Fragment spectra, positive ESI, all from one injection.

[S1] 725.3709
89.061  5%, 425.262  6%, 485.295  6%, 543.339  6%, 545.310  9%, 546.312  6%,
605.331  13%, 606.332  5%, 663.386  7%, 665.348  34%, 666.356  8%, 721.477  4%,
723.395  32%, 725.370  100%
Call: Best ion formula, uncertain: C35H58NaO14+. This scan alone may not settle the call. RT 6.6 min.
Annotated peaks: 485.295: C22H45O11+; 543.339: C25H51O12+; 545.310: C29H46NaO8+; 546.312: C29H47NaO8+•; 665.348: C33H54NaO12+ (C2H4O2 lost); 725.370: C35H58NaO14+ precursor

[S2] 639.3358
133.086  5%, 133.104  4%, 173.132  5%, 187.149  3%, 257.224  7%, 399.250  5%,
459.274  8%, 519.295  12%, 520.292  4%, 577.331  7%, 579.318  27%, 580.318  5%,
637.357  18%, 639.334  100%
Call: Best ion formula, uncertain: C31H52NaO12+. This scan alone may not settle the call. RT 6.6 min.
Annotated peaks: 173.132: C13H17+; 187.149: C14H19+; 399.250: C23H36NaO4+; 577.331: C30H50NaO9+ (CH2O3 lost); 579.318: C31H47O10+ (H5NaO2 lost); 580.318: C29H49NaO10+•; 639.334: C31H52NaO12+ precursor

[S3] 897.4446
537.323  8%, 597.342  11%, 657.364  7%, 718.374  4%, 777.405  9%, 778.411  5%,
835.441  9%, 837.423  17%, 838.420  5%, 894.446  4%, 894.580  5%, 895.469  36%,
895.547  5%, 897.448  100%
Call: Best ion formula, uncertain: C43H70NaO18+. This scan alone may not settle the call. RT 6.5 min.
Annotated peaks: 835.441: C42H68NaO15+ (CH2O3 lost); 837.423: C41H66NaO16+ (C2H4O2 lost); 897.448: C43H70NaO18+ precursor

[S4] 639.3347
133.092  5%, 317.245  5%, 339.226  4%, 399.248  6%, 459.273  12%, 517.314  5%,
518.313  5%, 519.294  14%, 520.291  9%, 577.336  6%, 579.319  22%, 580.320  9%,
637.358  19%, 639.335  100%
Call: Best ion formula, uncertain: C31H52NaO12+. This scan alone may not settle the call. RT 6.5 min.

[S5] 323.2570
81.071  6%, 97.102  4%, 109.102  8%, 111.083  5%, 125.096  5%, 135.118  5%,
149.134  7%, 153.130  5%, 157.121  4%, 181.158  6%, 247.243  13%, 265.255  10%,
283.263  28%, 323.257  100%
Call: Best ion formula, uncertain: C18H36NaO3+. RT 6.5 min.
Annotated peaks: 81.071: C6H9+; 125.096: C8H13O+; 157.121: C9H17O2+; 181.158: C12H21O+; 247.243: C18H31+ (H5NaO3 lost); 283.263: C18H35O2+ (HNaO lost); 323.257: C18H36NaO3+ precursor

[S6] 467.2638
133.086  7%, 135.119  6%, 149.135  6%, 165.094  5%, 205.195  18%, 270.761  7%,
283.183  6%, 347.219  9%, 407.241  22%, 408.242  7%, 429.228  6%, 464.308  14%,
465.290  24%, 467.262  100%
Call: Best ion formula, uncertain: C23H40NaO8+. This scan alone may not settle the call. RT 6.6 min.

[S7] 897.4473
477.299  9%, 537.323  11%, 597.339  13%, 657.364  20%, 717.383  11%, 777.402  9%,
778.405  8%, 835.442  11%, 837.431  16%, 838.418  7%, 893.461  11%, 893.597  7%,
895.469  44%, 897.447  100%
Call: Best ion formula, uncertain: C43H70NaO18+. This scan alone may not settle the call. RT 6.5 min.
Annotated peaks: 597.339: C33H50NaO8+; 717.383: C37H58NaO12+; 778.405: C39H63NaO14+•; 835.442: C42H68NaO15+ (CH2O3 lost); 897.447: C43H70NaO18+ precursor

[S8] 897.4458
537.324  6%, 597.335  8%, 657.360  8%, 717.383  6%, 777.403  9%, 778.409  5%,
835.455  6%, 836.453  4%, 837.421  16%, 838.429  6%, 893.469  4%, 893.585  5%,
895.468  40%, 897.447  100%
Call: Best ion formula, uncertain: C43H70NaO18+. This scan alone may not settle the call. RT 6.6 min.
Annotated peaks: 597.335: C33H50NaO8+; 657.360: C35H54NaO10+; 717.383: C37H58NaO12+; 837.421: C41H66NaO16+ (C2H4O2 lost); 897.447: C43H70NaO18+ precursor

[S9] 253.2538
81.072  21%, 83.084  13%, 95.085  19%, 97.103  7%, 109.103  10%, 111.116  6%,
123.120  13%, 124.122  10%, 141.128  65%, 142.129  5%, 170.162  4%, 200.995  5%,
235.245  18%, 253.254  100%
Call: Fragments with one fitting formula: 95.085 C7H11+. RT 6.6 min.

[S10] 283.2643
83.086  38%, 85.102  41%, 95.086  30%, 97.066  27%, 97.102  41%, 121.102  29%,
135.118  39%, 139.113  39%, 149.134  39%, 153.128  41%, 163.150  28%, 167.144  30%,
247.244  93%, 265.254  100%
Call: The ion is C18H35O2+. This scan alone may not settle the call. RT 6.5 min.

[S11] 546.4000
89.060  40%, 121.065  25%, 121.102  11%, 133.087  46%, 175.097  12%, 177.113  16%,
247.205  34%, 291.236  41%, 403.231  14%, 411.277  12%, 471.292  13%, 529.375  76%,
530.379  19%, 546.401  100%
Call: Tentatively CCCCCCCCCc1ccc(OCCOCCOCCOCCOCCOCCOCCO)cc1 or a related isomer (C29H52O8, [M+NH4]+). RT 6.4 min.
Structure candidates for C29H52O8 [M+NH4]+, most likely first: CCCCCCC(C)(C)c1ccc(OCCOCCOCCOCCOCCOCCOCCO)cc1 (0.21); CCCCCCCCCc1ccc(OCCOCCOCCOCCOCCOCCOCCO)cc1 (0.12); not listed (0.67)
Annotated peaks: 121.065: C8H9O+; 175.097: C8H15O4+; 247.205: C17H27O+; 403.231: C20H35O8+; 529.375: C29H53O8+ (NH3 lost); 546.401: C29H56NO8+ precursor

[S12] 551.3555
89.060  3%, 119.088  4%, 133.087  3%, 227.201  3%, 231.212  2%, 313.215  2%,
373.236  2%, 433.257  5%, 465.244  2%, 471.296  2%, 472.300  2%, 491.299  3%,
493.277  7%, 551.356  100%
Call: Best ion formula, uncertain: C31H51O8+. This scan alone may not settle the call. RT 6.4 min.
Annotated peaks: 227.201: C14H27O2+; 313.215: C21H29O2+; 373.236: C23H33O4+; 433.257: C25H37O6+; 465.244: C25H37O8+ (C6H14 lost); 471.296: C25H43O8+ (C6H8 lost); 472.300: C25H44O8+•; 491.299: C28H43O7+ (C3H8O lost); 493.277: C27H41O8+ (C4H10 lost); 551.356: C31H51O8+ precursor

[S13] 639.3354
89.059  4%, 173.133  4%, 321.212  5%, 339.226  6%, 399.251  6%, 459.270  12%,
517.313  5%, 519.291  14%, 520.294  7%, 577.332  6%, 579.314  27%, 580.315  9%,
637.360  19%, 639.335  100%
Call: Best ion formula, uncertain: C31H52NaO12+. This scan alone may not settle the call. RT 6.5 min.
Annotated peaks: 89.059: C4H9O2+; 173.133: C13H17+; 399.251: C23H36NaO4+; 459.270: C25H40NaO6+; 577.332: C30H50NaO9+ (CH2O3 lost); 579.314: C29H48NaO10+ (C2H4O2 lost); 639.335: C31H52NaO12+ precursor

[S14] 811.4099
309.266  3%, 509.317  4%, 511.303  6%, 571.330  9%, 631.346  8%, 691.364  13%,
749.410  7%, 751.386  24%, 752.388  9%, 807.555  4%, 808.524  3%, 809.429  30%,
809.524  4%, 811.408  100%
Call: Best ion formula, uncertain: C39H64NaO16+. This scan alone may not settle the call. RT 6.5 min.
Annotated peaks: 511.303: C29H44NaO6+; 571.330: C26H51O13+; 631.346: C33H52NaO10+; 749.410: C38H62NaO13+ (CH2O3 lost); 751.386: C37H60NaO14+ (C2H4O2 lost); 811.408: C39H64NaO16+ precursor

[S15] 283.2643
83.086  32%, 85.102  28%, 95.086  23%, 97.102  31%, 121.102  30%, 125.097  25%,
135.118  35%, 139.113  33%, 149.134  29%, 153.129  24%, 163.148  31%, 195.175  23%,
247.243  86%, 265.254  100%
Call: The ion is C18H35O2+. This scan alone may not settle the call. RT 6.4 min.
Annotated peaks: 83.086: C6H11+; 85.102: C6H13+; 95.086: C7H11+; 97.102: C7H13+; 247.243: C18H31+ (2 H2O lost); 265.254: C18H33O+ (H2O lost)

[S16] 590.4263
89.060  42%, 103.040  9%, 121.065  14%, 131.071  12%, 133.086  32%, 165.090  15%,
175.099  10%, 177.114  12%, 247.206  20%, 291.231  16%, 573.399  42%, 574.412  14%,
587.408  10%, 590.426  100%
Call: Best ion formula, uncertain: C31H60NO9+. RT 6.4 min.
Annotated peaks: 103.040: C4H7O3+; 121.065: C8H9O+; 131.071: C6H11O3+; 165.090: C10H13O2+; 175.099: C11H13NO+•; 247.206: C17H27O+; 291.231: C19H31O2+; 573.399: C31H57O9+ (NH3 lost); 590.426: C31H60NO9+ precursor

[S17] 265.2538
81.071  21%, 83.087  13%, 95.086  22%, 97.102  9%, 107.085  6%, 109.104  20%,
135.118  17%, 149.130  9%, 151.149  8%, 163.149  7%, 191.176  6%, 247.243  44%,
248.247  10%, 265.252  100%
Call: The ion is C18H33O+. This scan alone may not settle the call. RT 6.4 min.

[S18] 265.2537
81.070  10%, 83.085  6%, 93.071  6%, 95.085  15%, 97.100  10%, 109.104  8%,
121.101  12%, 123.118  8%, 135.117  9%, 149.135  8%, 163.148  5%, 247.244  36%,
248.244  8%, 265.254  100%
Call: Fragments with one fitting formula: 163.148 C12H19+, 135.117 C10H15+, 121.101 C9H13+, 97.100 C7H13+, 95.085 C7H11+, 83.085 C6H11+, 81.070 C6H9+. RT 6.5 min.

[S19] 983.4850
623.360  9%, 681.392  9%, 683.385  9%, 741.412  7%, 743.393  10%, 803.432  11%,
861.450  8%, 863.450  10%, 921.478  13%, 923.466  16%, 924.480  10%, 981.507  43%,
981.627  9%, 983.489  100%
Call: Losses from the precursor: C2H4O2 to 923.466. RT 6.6 min.

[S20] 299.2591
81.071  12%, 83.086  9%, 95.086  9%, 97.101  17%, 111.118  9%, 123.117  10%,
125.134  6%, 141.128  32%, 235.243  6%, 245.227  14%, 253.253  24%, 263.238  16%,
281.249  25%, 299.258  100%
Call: C18H35O3+; most likely C18H34O3 as [M+H]+. No structure assigned. Likely class: Fatty Acyls. RT 6.6 min.
Structure candidates for C18H34O3 [M+H]+, most likely first: 10-Oxooctadecanoic acid, CCCCCCCCC(=O)CCCCCCCCC(=O)O (0.26); FA 18:1+1O, CCCCCCCCC1OC1CCCCCCCC(=O)O (0.05); not listed (0.69)
Annotated peaks: 81.071: C6H9+; 83.086: C6H11+; 95.086: C7H11+; 97.101: C7H13+; 123.117: C9H15+; 235.243: C17H31+ (CH2O2 + H2O lost); 245.227: C18H29+ (3 H2O lost); 253.253: C17H33O+ (CH2O2 lost); 299.258: C18H35O3+ precursor

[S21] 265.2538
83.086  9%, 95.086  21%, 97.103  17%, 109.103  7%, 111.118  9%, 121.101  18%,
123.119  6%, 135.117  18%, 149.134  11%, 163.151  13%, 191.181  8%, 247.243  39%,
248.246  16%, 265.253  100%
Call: The ion is C18H33O+. This scan alone may not settle the call. RT 6.5 min.

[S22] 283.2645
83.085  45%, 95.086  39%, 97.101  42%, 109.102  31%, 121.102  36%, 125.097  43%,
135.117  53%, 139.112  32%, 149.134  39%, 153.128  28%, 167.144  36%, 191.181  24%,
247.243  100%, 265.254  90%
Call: The ion is C18H35O2+. RT 6.4 min.
Annotated peaks: 83.085: C6H11+; 95.086: C7H11+; 97.101: C7H13+; 109.102: C8H13+; 135.117: C10H15+; 139.112: C9H15O+; 167.144: C11H19O+; 265.254: C18H33O+ (H2O lost)

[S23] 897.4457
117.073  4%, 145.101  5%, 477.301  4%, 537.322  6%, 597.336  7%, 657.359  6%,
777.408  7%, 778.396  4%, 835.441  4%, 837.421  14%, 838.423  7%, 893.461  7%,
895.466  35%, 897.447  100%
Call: Best ion formula, uncertain: C43H70NaO18+. This scan alone may not settle the call. RT 6.5 min.

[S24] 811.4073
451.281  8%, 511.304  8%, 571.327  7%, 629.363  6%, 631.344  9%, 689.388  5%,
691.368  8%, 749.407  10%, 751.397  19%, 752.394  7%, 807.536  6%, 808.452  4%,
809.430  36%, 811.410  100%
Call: Best ion formula, uncertain: C39H64NaO16+. This scan alone may not settle the call. RT 6.6 min.

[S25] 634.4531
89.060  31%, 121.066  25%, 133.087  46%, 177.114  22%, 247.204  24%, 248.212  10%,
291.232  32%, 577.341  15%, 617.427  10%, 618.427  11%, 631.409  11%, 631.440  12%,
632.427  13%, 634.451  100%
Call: The ion is C33H64NO10+. RT 6.4 min.

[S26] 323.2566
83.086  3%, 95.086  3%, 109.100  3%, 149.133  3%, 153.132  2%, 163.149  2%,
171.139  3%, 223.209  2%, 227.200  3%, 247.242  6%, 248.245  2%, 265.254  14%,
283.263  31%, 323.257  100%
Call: Best ion formula, uncertain: C18H36NaO3+. RT 6.5 min.
Annotated peaks: 83.086: C6H11+; 95.086: C7H11+; 109.100: C8H13+; 149.133: C11H17+; 163.149: C12H19+; 227.200: C14H27O2+ (C4H9NaO lost); 247.242: C18H31+ (H5NaO3 lost); 283.263: C18H35O2+ (HNaO lost); 323.257: C18H36NaO3+ precursor

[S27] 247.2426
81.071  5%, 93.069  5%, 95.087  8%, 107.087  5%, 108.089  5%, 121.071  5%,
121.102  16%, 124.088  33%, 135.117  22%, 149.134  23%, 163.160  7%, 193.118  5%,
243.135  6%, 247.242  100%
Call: Best ion formula, uncertain: C18H31+. RT 6.5 min.

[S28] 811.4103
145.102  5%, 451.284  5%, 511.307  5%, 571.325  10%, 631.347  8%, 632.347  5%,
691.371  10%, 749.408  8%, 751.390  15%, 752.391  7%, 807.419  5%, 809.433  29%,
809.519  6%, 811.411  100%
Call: Best ion formula, uncertain: C39H64NaO16+. This scan alone may not settle the call. RT 6.5 min.
Annotated peaks: 145.102: C11H13+; 511.307: C24H47O11+; 571.325: C31H48NaO8+; 631.347: C33H52NaO10+; 691.371: C37H55O12+; 749.408: C38H62NaO13+ (CH2O3 lost); 811.411: C39H64NaO16+ precursor

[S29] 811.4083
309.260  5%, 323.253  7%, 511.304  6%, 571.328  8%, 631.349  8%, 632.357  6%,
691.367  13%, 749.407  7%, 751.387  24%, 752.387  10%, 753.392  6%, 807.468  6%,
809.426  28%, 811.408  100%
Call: Best ion formula, uncertain: C41H63O16+. This scan alone may not settle the call. RT 6.5 min.
Structure candidates for C41H62O16 [M+H]+, most likely first: CCOCC1C2(C)CCC3C(C)(C(OC(C)=O)C(OC(C)=O)C4(C)C3(O)CC(C)C3OC34C(=O)OC)C2C(OC(C)=O)C(OC(C)=O)C1(COC)C(C)OC(C)=O (0.05); CCOCC1(C(C)OC(C)=O)C(OC(C)=O)C(OC(C)=O)C2C(C)(CCC3C2(C)C(OC(C)=O)C(OC(C)=O)C2(C)C3(O)CC(C)C3OC32C(=O)OC)C1COC (0.05); not listed (0.90)
Annotated peaks: 511.304: C31H43O6+; 631.349: C35H51O10+; 691.367: C37H55O12+; 749.407: C40H61O13+ (CH2O3 lost); 751.387: C39H59O14+ (C2H4O2 lost); 811.408: C41H63O16+ precursor

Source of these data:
Sample origin: Homo sapiens
Acquired on: maXis impact HD
Extract: 90% ethanol-water
Method: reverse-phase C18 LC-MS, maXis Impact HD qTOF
Material: stool (fecal swab)
Project: American Gut Phase 1 - Metabolomics
Tags: human, stool, fecal, metabolome
Accession: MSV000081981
